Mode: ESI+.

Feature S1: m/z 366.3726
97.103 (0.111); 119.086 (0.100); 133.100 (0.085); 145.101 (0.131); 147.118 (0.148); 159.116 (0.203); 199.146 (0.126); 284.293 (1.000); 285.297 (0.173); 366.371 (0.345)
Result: Peaks explained: 147.118 C11H15+, 119.086 C9H11+. Tentative composition C24H48NO+. Retention time: 513 s.

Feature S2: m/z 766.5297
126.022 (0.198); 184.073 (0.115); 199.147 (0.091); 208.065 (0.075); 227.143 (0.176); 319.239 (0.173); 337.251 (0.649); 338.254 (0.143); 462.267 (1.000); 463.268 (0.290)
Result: Tentative composition C39H76NO13+. The call may need more than this one scan. Retention time: 526 s.

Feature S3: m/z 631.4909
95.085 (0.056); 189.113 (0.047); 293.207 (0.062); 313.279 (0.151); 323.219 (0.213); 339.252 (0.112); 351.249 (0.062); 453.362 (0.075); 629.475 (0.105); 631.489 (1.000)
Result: Peaks explained: 351.249 C19H36NaO4+, 339.252 C20H35O4+, 323.219 C17H32NaO4+. Tentative composition C37H68NaO6+. Retention time: 531 s.

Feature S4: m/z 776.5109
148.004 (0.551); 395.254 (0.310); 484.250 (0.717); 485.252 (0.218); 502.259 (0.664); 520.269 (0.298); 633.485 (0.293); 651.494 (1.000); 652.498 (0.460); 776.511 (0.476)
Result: Likely formula C42H75NO8S ([M+Na]+, ion C42H75NNaO8S+). This ion alone may not settle the call. Retention time: 533 s.

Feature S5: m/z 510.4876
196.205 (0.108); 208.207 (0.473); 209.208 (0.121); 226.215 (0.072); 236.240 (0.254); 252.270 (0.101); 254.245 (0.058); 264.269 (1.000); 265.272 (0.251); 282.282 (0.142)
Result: A weak lead: Cer 32:1;O2, C32H63NO3, [M+H]+. A better scan would help confirm this. Retention time: 534 s.

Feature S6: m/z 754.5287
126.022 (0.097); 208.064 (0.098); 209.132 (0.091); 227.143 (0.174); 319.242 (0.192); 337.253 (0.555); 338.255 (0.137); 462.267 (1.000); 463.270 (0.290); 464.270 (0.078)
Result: Fragments: 337.253 C24H33O+, 319.242 C24H31+, 227.143 C16H19O+. Tentative composition C42H76NO8S+. Retention time: 535 s.

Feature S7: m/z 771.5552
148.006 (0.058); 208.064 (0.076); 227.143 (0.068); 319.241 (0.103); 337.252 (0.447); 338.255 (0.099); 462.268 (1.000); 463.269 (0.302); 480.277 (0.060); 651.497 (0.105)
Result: Tentative composition C42H79N2O8S+. This ion alone may not settle the call. Retention time: 535 s.

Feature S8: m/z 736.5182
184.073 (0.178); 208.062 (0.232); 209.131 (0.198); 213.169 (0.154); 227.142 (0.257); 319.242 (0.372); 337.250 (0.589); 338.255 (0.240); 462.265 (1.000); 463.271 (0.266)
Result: Tentative composition C42H74NO7S+. This ion alone may not settle the call. Retention time: 536 s.

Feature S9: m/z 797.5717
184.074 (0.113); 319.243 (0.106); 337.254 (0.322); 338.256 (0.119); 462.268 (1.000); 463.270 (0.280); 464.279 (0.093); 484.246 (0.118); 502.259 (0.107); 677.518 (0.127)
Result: Tentative composition C44H81N2O8S+. This ion alone may not settle the call. Retention time: 545 s.

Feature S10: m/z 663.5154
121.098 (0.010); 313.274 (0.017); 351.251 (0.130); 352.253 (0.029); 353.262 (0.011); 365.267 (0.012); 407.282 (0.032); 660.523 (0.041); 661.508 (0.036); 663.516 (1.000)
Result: Likely formula C38H72O7 ([M+Na]+, ion C38H72NaO7+). A better scan would help confirm this. Retention time: 546 s.

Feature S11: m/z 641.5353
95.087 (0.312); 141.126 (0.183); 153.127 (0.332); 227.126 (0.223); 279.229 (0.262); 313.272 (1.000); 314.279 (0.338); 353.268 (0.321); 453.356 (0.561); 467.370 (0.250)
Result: Tentative composition C38H73O7+. This ion alone may not settle the call. Retention time: 547 s.

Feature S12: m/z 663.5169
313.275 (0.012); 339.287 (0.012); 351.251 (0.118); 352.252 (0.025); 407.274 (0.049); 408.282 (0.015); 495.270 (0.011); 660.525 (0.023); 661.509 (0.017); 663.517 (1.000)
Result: Fragment formulas: 351.251 C19H36NaO4+, 339.287 C19H40NaO3+. Likely formula C38H72O7 ([M+Na]+, ion C38H72NaO7+). Retention time: 548 s.

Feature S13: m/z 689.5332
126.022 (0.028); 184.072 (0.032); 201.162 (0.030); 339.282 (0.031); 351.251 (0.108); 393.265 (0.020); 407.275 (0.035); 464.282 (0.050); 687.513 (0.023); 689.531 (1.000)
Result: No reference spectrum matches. Formula: undetermined. Retention time: 551 s.

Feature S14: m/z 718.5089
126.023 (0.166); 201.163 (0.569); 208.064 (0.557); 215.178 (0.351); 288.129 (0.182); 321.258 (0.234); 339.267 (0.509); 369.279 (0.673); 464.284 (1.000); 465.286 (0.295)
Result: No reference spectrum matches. Formula: undetermined. Retention time: 556 s.

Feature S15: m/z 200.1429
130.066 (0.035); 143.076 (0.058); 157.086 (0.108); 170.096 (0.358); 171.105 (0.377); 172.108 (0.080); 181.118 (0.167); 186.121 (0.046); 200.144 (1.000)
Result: Tentative composition C14H18N+. The call may need more than this one scan. Retention time: 563 s.

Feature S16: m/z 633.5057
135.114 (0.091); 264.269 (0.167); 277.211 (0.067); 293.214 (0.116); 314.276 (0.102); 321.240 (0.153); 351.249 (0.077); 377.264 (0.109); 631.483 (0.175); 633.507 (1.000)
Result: Composition C37H70NaO6+; not identified further. A better scan would help confirm this. Retention time: 564 s.

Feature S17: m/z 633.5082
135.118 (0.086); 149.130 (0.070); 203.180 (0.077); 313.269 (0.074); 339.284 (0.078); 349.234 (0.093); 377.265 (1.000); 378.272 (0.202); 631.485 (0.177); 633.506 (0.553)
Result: Likely formula C37H70O6 ([M+Na]+, ion C37H70NaO6+). A better scan would help confirm this. Retention time: 571 s.

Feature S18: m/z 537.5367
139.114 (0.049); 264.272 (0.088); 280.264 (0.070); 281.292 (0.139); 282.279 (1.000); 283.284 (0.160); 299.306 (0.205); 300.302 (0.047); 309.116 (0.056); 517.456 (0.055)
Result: Tentative composition C34H69N2O2+. A better scan would help confirm this. Retention time: 574 s.
Possible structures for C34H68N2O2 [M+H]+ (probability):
N-[2-(hexadecanoylamino)ethyl]hexadecanamide, CCCCCCCCCCCCCCCC(=O)NCCNC(=O)CCCCCCCCCCCCCCC: 0.27
not listed: 0.73

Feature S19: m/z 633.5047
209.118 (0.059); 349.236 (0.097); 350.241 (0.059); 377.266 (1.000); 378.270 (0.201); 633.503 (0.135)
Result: Peaks explained: 377.266 C21H38NaO4+, 349.236 C19H34NaO4+, 209.118 C12H17O3+. Likely formula C37H70O6 ([M+Na]+, ion C37H70NaO6+). Retention time: 575 s.

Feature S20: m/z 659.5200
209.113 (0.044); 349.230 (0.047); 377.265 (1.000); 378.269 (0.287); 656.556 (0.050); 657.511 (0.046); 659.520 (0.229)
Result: Likely formula C39H72O6 ([M+Na]+, ion C39H72NaO6+). A better scan would help confirm this. Retention time: 575 s.

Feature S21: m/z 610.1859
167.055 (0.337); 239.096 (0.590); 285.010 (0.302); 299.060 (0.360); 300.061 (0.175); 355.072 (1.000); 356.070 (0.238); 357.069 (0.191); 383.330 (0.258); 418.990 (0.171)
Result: Reads as siloxane background ion. Retention time: 580 s.

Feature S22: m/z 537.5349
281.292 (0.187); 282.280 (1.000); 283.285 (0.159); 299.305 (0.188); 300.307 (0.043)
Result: Likely formula C34H68N2O2 ([M+H]+, ion C34H69N2O2+). A better scan would help confirm this. Retention time: 582 s.
Possible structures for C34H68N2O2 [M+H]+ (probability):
N-[2-(hexadecanoylamino)ethyl]hexadecanamide, CCCCCCCCCCCCCCCC(=O)NCCNC(=O)CCCCCCCCCCCCCCC: 0.36
not listed: 0.64

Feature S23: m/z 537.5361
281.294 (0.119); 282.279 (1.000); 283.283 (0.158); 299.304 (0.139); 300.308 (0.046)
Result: Peaks explained: 282.279 C18H36NO+, 281.294 C18H37N2+. [M+H]+ of C34H68N2O2; a weak lead is N-[2-(hexadecanoylamino)ethyl]hexadecanamide, CCCCCCCCCCCCCCCC(=O)NCCNC(=O)CCCCCCCCCCCCCCC or something close to it. Class: Fatty Acyls. Retention time: 584 s.
Possible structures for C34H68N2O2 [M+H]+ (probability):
N-[2-(hexadecanoylamino)ethyl]hexadecanamide, CCCCCCCCCCCCCCCC(=O)NCCNC(=O)CCCCCCCCCCCCCCC: 0.57
not listed: 0.43

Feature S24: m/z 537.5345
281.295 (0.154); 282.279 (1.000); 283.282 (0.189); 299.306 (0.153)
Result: Peaks explained: 299.306 C18H39N2O+, 282.279 C18H36NO+, 281.295 C18H37N2+. [M+H]+ of C34H68N2O2; a weak lead is N-[2-(hexadecanoylamino)ethyl]hexadecanamide, CCCCCCCCCCCCCCCC(=O)NCCNC(=O)CCCCCCCCCCCCCCC or something close to it. Class: Fatty Acyls. Retention time: 588 s.
Possible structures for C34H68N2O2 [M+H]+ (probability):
N-[2-(hexadecanoylamino)ethyl]hexadecanamide, CCCCCCCCCCCCCCCC(=O)NCCNC(=O)CCCCCCCCCCCCCCC: 0.57
not listed: 0.43

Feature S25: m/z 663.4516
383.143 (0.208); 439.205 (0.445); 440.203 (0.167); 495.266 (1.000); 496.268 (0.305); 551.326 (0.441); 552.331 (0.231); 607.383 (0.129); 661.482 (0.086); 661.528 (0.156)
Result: Fragments: 551.326 C34H48O4P+, 495.266 C30H40O4P+. Likely Tris(2,4-di-tert-butylphenyl)phosphate, CC(C)(C)c1ccc(OP(=O)(Oc2ccc(C(C)(C)C)cc2C(C)(C)C)Oc2ccc(C(C)(C)C)cc2C(C)(C)C)c(C(C)(C)C)c1 (C42H63O4P, [M+H]+). Retention time: 592 s.

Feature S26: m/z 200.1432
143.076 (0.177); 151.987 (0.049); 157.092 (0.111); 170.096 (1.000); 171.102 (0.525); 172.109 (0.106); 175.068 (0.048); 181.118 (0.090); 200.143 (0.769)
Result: Tentative composition C14H18N+. The call may need more than this one scan. Retention time: 594 s.

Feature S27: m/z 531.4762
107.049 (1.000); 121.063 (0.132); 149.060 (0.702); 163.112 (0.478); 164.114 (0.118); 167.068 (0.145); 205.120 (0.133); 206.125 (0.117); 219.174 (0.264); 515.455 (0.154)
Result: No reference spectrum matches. Formula candidates: C35H63O3+ 0.51. The first would be C35H62O3 as [M+H]+. Assuming C35H63O3+: fragments: 219.174 C15H23O+, 163.112 C11H15O+, 149.060 C9H9O2+, 107.049 C7H7O+. Retention time: 602 s.

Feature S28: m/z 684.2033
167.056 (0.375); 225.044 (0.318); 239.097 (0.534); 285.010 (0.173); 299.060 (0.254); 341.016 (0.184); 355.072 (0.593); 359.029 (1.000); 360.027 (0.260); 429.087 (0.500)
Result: Reads as siloxane background ion. Retention time: 610 s.

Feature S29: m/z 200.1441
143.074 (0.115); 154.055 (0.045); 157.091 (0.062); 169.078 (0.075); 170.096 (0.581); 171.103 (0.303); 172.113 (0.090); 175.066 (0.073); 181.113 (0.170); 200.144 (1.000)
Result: Tentative composition C14H18N+. The call may need more than this one scan. Retention time: 628 s.

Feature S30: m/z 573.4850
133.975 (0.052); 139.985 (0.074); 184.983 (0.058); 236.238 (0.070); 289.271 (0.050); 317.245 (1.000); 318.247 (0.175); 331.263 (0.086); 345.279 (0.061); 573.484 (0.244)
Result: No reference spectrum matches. Formula: undetermined. Retention time: 632 s.

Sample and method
Listed for the study as a whole: Alouatta sara, Amazona leucocephala, apteryx mantelli, Arapaima gigas
Mass spectrometer: maXis
Method: Kinetex Polar C18, qTOF maXis, positive mode
Extract: methanol, 6x diluted
Study: FB-IIN-GNPS Bile acids animal extracts 88 pos
Accession: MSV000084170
